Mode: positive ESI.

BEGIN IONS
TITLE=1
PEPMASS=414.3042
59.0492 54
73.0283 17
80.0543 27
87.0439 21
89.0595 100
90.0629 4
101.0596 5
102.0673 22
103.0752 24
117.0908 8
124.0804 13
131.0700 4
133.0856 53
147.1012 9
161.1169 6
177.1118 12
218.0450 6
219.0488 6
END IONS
Likely formula C19H40O8 ([M+NH4]+, ion C19H44NO8+). Confidence 0.89. Retention 15.3 min.
Ranked candidates for C19H40O8 [M+NH4]+: CC(CO)OCC(C)OCC(C)OCC(C)OCC(C)OCCOCCO (in silico): 8%; CC(O)COC(C)COC(C)COC(C)COC(C)COCCOCCO (in silico): 3%; something else: 89%
Peak assignments: m/z 177.1118 C8H17O4+; m/z 161.1169 C8H17O3+; m/z 147.1012 C7H15O3+; m/z 133.0856 C6H13O3+; m/z 117.0908 C6H13O2+; m/z 103.0752 C5H11O2+; m/z 101.0596 C5H9O2+; m/z 89.0595 C4H9O2+; m/z 87.0439 C4H7O2+; m/z 73.0283 C3H5O2+; m/z 59.0492 C3H7O+

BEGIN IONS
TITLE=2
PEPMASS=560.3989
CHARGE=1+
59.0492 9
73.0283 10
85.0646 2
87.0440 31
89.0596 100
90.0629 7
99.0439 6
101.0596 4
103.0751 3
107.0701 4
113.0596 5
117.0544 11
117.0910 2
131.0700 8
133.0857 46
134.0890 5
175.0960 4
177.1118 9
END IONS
Likely formula C26H54O11 ([M+NH4]+, ion C26H58NO11+). Class: Organooxygen compounds. Confidence 0.75. Retention 15.3 min.
Ranked candidates for C26H54O11 [M+NH4]+: CC(CO)OCC(C)OCC(C)OCC(C)OCC(C)OCC(C)OCCOCCOCCOCCO (in silico): 12%; CC(O)COC(C)COC(C)COC(C)COC(C)COC(C)COCCOCCOCCOCCO (in silico): 4%; something else: 84%
Peak assignments: m/z 177.1118 C8H17O4+; m/z 175.0960 C8H15O4+; m/z 133.0857 C6H13O3+; m/z 131.0700 C6H11O3+; m/z 117.0544 C5H9O3+; m/z 113.0596 C6H9O2+; m/z 107.0701 C4H11O3+; m/z 99.0439 C5H7O2+; m/z 89.0596 C4H9O2+; m/z 87.0440 C4H7O2+; m/z 73.0283 C3H5O2+; m/z 59.0492 C3H7O+

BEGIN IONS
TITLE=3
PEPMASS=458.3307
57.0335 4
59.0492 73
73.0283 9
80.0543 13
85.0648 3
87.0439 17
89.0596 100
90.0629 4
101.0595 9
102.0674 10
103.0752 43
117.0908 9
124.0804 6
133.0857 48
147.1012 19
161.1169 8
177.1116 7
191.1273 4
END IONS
Likely formula C21H44O9 ([M+NH4]+, ion C21H48NO9+). Class: Organooxygen compounds. Confidence 0.90. Retention 15.3 min.
Ranked candidates for C21H44O9 [M+NH4]+: CC(CO)OCC(C)OCC(C)OCC(C)OCC(C)OCCOCCOCCO (in silico): 9%; CC(O)COC(C)COC(C)COC(C)COC(C)COCCOCCOCCO (in silico): 4%; something else: 87%
Peak assignments: m/z 177.1116 C8H17O4+; m/z 161.1169 C8H17O3+; m/z 147.1012 C7H15O3+; m/z 133.0857 C6H13O3+; m/z 117.0908 C6H13O2+; m/z 103.0752 C5H11O2+; m/z 101.0595 C5H9O2+; m/z 89.0596 C4H9O2+; m/z 87.0439 C4H7O2+; m/z 73.0283 C3H5O2+; m/z 59.0492 C3H7O+

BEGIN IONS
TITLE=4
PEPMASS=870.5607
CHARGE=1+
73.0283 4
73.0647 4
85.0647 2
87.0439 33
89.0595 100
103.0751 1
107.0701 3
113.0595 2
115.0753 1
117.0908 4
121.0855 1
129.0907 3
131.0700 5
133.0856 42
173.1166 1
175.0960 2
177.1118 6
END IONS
Tentative composition C39H84NO19+. Class: Organooxygen compounds. Confidence 0.51. Retention 15.4 min.
Ranked candidates for C39H80O19 [M+NH4]+: CCCOCCOCCOCCOCCOCCOCCOCCOCCOCCOCCOCCOCCOCCOCCOCCOCCOCCOCCO: 9%; COCCOCCOCCOCCOCC(CCOCCOCCOCCOCCO)(CCOCCOCCOCCOCCO)COCCOCCOCCOC: 4%; something else: 87%
Peak assignments: m/z 177.1118 C8H17O4+; m/z 133.0856 C6H13O3+; m/z 131.0700 C6H11O3+; m/z 89.0595 C4H9O2+; m/z 87.0439 C4H7O2+

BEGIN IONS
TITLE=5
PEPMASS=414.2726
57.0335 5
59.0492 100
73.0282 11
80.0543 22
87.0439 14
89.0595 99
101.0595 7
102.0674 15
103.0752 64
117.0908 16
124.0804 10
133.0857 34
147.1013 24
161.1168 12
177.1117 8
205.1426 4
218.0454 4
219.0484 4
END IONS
Small ions: 89.0595 C4H9O2+, 87.0439 C4H7O2+, 73.0282 C3H5O2+, 59.0492 C3H7O+. Often a marker: 89.0595 (polyethylene glycol unit); isomers are possible. Retention 15.4 min.

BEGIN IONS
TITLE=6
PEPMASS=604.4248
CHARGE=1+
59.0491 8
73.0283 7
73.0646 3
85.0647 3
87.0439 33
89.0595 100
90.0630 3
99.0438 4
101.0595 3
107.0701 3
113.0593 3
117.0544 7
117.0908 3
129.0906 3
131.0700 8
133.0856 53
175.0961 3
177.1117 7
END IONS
Likely formula C28H58O12 ([M+NH4]+, ion C28H62NO12+). Class: Organooxygen compounds. Confidence 0.84. Retention 15.4 min.
Peak assignments: m/z 177.1117 C8H17O4+; m/z 133.0856 C6H13O3+; m/z 131.0700 C6H11O3+; m/z 117.0544 C5H9O3+; m/z 99.0438 C5H7O2+; m/z 89.0595 C4H9O2+; m/z 87.0439 C4H7O2+; m/z 73.0283 C3H5O2+; m/z 59.0491 C3H7O+

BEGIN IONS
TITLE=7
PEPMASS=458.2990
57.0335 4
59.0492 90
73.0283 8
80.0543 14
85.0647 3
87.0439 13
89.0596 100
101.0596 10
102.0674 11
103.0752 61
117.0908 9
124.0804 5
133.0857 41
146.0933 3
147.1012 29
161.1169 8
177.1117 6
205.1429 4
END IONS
Small ions: 89.0596 C4H9O2+, 87.0439 C4H7O2+, 73.0283 C3H5O2+, 59.0492 C3H7O+. Often a marker: 89.0596 (polyethylene glycol unit); isomers are possible. Retention 15.5 min.

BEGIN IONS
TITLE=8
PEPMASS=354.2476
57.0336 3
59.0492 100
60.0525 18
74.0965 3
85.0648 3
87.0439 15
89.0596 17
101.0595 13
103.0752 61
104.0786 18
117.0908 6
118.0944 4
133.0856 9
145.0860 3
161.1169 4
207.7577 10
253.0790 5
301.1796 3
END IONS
Tentative composition C16H36NO7+. Confidence 0.83. Retention 15.5 min.
Peak assignments: m/z 133.0856 C6H13O3+; m/z 117.0908 C6H13O2+; m/z 103.0752 C5H11O2+; m/z 101.0595 C5H9O2+; m/z 89.0596 C4H9O2+; m/z 87.0439 C4H7O2+; m/z 59.0492 C3H7O+

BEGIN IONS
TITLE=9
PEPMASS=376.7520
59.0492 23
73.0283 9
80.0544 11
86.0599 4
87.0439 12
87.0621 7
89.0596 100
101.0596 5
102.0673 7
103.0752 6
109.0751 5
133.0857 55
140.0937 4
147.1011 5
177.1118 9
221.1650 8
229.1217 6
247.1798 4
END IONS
Small ions: 89.0596 C4H9O2+, 87.0439 C4H7O2+, 73.0283 C3H5O2+, 59.0492 C3H7O+. Often a marker: 89.0596 (polyethylene glycol unit); isomers are possible. Retention 15.6 min.

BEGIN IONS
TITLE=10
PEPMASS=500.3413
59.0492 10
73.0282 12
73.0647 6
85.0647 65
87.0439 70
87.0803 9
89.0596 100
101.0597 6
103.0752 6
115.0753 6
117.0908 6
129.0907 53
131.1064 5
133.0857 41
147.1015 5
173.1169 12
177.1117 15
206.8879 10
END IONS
Tentative composition C23H50NO10+. The call may need more than this one scan. Confidence 0.62. Retention 15.6 min.
Peak assignments: m/z 177.1117 C8H17O4+; m/z 173.1169 C9H17O3+; m/z 147.1015 C7H15O3+; m/z 133.0857 C6H13O3+; m/z 131.1064 C7H15O2+; m/z 129.0907 C7H13O2+; m/z 117.0908 C6H13O2+; m/z 115.0753 C6H11O2+; m/z 103.0752 C5H11O2+; m/z 101.0597 C5H9O2+; m/z 89.0596 C4H9O2+; m/z 87.0803 C5H11O+; m/z 87.0439 C4H7O2+; m/z 85.0647 C5H9O+; m/z 73.0647 C4H9O+; m/z 73.0282 C3H5O2+; m/z 59.0492 C3H7O+

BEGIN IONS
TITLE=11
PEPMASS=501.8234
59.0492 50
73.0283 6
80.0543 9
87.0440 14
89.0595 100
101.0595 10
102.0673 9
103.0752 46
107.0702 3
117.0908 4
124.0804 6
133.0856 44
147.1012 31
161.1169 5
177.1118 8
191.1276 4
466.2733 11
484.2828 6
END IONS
Small ions: 89.0595 C4H9O2+, 87.0440 C4H7O2+, 73.0283 C3H5O2+, 59.0492 C3H7O+. Often a marker: 89.0595 (polyethylene glycol unit); isomers are possible. Retention 15.7 min.

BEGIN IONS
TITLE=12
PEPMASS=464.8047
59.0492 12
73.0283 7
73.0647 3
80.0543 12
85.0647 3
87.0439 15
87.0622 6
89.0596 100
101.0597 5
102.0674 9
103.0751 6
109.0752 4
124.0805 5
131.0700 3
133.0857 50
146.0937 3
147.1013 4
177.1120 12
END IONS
Small ions: 89.0596 C4H9O2+, 87.0439 C4H7O2+, 73.0283 C3H5O2+, 59.0492 C3H7O+. Often a marker: 89.0596 (polyethylene glycol unit); isomers are possible. Retention 15.8 min.

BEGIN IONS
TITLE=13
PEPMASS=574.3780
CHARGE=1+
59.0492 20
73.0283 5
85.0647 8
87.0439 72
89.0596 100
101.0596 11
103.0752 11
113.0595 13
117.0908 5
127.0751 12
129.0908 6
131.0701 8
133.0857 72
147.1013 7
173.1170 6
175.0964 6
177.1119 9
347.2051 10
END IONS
Likely formula C26H52O12 ([M+NH4]+, ion C26H56NO12+). A better scan would help confirm this. Confidence 0.91. Retention 15.8 min.
Peak assignments: m/z 177.1119 C8H17O4+; m/z 175.0964 C8H15O4+; m/z 173.1170 C9H17O3+; m/z 147.1013 C7H15O3+; m/z 133.0857 C6H13O3+; m/z 131.0701 C6H11O3+; m/z 129.0908 C7H13O2+; m/z 127.0751 C7H11O2+; m/z 117.0908 C6H13O2+; m/z 113.0595 C6H9O2+; m/z 103.0752 C5H11O2+; m/z 101.0596 C5H9O2+; m/z 89.0596 C4H9O2+; m/z 87.0439 C4H7O2+; m/z 85.0647 C5H9O+; m/z 73.0283 C3H5O2+; m/z 59.0492 C3H7O+

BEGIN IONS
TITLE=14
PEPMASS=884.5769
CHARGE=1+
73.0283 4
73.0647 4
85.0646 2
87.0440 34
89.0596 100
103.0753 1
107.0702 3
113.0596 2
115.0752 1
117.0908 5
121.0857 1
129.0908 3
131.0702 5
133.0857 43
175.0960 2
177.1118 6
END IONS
Small ions: 131.0702 C6H11O3+, 89.0596 C4H9O2+, 87.0440 C4H7O2+. Often a marker: 89.0596 (polyethylene glycol unit); isomers are possible. Retention 15.9 min.

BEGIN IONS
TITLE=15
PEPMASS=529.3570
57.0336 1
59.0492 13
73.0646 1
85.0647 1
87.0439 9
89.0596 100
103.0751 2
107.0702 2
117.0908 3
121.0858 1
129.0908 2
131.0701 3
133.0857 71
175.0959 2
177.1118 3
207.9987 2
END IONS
Tentative composition C25H53O11+. Class: Organooxygen compounds. Confidence 0.84. Retention 16.0 min.
Peak assignments: m/z 133.0857 C6H13O3+; m/z 89.0596 C4H9O2+; m/z 87.0439 C4H7O2+; m/z 59.0492 C3H7O+

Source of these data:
MS platform: Q Exactive HF
Preparation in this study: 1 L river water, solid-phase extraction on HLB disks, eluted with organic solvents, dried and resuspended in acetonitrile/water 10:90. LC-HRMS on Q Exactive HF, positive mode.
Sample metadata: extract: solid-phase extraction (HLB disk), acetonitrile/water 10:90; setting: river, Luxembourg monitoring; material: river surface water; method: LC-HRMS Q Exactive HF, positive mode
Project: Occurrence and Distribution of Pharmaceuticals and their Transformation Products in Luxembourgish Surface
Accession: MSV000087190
